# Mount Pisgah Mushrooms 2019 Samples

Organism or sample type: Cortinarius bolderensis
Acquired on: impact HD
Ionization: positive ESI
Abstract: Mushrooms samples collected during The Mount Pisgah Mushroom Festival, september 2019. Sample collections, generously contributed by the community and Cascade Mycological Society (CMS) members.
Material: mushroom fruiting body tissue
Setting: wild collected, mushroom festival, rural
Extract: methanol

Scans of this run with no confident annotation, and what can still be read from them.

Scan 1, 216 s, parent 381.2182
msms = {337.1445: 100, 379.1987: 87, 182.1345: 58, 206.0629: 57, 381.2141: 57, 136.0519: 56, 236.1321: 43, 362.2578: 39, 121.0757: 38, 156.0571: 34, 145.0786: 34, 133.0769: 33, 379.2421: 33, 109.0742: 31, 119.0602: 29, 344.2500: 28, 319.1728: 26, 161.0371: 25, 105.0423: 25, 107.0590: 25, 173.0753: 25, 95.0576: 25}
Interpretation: Low-mass fragments fit 121.0757 C7H9N2+, 119.0602 C7H7N2+.

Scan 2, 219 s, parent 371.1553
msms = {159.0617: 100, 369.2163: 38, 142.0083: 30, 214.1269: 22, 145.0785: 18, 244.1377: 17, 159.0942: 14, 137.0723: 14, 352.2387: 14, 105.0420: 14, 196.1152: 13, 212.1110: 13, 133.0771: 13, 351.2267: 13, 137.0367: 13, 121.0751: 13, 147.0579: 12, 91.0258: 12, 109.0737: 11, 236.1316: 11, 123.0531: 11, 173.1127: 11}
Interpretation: Low-mass fragments fit 121.0751 C7H9N2+.

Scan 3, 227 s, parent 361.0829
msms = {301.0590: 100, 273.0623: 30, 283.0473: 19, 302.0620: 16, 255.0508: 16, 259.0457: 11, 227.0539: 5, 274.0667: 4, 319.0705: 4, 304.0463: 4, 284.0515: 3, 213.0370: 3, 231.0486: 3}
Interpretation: Ranked ion formulas (unconfirmed): C12H17N4O7S+ (90% of fragment height).

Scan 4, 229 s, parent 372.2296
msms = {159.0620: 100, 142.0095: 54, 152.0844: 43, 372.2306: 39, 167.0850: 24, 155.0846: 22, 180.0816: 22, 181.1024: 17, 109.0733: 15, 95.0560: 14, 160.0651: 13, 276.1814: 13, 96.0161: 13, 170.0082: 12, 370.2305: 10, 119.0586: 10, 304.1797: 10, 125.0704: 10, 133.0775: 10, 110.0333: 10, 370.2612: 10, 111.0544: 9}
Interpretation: Best ion formula, uncertain: C21H30N3O3+. This ion alone may not settle the call.

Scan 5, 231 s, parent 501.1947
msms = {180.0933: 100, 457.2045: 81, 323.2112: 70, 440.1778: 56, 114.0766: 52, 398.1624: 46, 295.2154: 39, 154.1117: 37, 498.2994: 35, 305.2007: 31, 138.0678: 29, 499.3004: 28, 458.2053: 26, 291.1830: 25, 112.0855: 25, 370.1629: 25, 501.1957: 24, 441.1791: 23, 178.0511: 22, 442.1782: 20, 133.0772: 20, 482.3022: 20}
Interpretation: Precursor loses CO2 to 457.2045.

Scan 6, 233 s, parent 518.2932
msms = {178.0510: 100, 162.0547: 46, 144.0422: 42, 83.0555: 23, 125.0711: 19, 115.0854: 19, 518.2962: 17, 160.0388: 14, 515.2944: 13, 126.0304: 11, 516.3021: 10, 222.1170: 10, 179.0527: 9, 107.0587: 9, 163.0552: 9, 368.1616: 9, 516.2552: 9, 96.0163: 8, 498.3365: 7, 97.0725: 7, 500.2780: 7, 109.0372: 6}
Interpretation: Low-mass fragments fit 125.0711 C6H9N2O+.

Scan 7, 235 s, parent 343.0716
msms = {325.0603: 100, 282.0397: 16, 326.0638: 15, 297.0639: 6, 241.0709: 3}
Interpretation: Precursor loses H2O to 325.0603. Ranked ion formulas (unconfirmed): C11H19O10S+ (75% of fragment height).

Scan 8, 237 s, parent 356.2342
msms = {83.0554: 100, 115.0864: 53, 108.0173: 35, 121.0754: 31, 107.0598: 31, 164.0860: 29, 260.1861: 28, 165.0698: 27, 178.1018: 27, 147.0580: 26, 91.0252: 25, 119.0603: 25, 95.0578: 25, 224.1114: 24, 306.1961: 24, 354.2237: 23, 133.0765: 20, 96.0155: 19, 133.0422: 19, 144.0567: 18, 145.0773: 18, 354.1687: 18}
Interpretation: Low-mass fragments fit 133.0765 C8H9N2+, 121.0754 C7H9N2+, 119.0603 C7H7N2+, 115.0864 C5H11N2O+, 107.0598 C6H7N2+.

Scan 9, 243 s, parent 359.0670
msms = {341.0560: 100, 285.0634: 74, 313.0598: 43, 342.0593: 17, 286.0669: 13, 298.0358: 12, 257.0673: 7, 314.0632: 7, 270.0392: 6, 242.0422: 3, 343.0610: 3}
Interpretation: Precursor loses H2O to 341.0560, CH2O2 to 313.0598. Ranked ion formulas (unconfirmed): C12H15N4O7S+ (79% of fragment height).

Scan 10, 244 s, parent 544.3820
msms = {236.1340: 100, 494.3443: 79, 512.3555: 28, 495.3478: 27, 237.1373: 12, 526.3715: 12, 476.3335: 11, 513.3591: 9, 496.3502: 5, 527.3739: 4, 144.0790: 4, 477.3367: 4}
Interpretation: Precursor loses H2O to 526.3715, CH4O to 512.3555.

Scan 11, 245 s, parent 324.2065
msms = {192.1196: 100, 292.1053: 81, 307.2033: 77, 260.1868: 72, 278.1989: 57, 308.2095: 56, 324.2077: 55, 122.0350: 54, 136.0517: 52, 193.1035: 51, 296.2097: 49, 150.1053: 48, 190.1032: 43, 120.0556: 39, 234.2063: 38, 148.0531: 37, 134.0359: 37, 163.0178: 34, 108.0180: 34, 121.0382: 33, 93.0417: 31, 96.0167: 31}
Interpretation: Precursor loses CO to 296.2097. Low-mass fragments fit 120.0556 C6H6N3+.

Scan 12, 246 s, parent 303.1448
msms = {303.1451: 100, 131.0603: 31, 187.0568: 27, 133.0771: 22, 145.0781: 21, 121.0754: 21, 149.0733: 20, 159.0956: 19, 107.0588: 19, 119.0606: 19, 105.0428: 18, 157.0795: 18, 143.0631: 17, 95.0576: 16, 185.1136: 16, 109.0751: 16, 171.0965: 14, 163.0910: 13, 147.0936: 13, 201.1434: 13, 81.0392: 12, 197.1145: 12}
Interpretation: Low-mass fragments fit 131.0603 C8H7N2+, 121.0754 C7H9N2+, 119.0606 C7H7N2+.

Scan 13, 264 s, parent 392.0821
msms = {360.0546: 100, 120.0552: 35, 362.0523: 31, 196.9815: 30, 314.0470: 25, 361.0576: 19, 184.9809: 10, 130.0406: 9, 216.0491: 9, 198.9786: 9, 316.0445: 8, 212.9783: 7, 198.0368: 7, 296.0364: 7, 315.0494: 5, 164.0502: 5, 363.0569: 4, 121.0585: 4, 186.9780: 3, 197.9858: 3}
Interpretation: Precursor loses CH4O to 360.0546. Low-mass fragments fit 120.0552 C6H6N3+.

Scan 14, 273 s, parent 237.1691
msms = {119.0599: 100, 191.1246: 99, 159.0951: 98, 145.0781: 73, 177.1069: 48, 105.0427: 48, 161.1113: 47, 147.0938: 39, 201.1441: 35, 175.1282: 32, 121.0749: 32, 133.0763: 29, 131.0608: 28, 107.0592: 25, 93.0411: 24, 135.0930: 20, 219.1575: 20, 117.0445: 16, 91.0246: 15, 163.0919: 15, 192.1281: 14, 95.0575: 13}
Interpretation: Precursor loses H2O to 219.1575. Low-mass fragments fit 119.0599 C7H7N2+.

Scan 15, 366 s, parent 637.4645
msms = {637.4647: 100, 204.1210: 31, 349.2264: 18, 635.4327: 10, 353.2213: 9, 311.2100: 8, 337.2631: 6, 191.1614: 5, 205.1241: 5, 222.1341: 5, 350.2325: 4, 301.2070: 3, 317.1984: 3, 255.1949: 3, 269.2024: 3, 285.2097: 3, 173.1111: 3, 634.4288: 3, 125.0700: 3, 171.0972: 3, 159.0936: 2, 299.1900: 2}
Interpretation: Not annotated.

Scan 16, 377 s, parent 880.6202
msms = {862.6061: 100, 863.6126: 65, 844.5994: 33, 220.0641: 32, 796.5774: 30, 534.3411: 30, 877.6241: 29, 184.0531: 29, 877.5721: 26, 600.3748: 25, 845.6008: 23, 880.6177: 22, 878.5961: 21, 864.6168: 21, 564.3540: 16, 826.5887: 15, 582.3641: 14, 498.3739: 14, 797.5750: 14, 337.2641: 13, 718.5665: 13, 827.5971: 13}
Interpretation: Precursor loses H2O to 862.6061, 2 H2O to 844.5994, 3 H2O to 826.5887, C6H10O5 to 718.5665.

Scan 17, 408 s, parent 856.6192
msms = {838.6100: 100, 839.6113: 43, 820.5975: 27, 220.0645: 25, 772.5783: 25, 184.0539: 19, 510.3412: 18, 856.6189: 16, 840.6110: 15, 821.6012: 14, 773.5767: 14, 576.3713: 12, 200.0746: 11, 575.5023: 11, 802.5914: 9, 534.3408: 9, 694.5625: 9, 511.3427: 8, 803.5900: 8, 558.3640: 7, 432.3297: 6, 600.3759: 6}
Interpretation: Precursor loses H2O to 838.6100, 2 H2O to 820.5975.

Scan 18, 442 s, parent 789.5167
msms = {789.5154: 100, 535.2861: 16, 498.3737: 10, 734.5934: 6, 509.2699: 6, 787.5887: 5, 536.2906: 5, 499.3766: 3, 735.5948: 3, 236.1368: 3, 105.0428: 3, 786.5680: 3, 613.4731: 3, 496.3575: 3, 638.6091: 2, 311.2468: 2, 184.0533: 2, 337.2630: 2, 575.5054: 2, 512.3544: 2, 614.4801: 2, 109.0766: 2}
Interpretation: Low-mass fragments fit 109.0766 C6H9N2+.

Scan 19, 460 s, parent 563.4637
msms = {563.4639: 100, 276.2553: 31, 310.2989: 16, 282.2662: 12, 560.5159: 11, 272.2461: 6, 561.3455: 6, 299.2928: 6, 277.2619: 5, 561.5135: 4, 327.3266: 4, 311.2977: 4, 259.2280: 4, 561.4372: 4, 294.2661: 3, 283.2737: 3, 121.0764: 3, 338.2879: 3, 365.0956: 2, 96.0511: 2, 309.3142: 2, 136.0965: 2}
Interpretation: Low-mass fragments fit 136.0965 C5H14NO3+, 121.0764 C7H9N2+. Ranked ion formulas (unconfirmed): C30H63N2O7+ (60% of fragment height).

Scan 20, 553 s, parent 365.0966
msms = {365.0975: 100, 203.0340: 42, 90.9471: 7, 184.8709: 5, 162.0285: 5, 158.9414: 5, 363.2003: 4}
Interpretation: Ranked ion formulas (unconfirmed): C14H18N2NaO8+ (49% of fragment height).
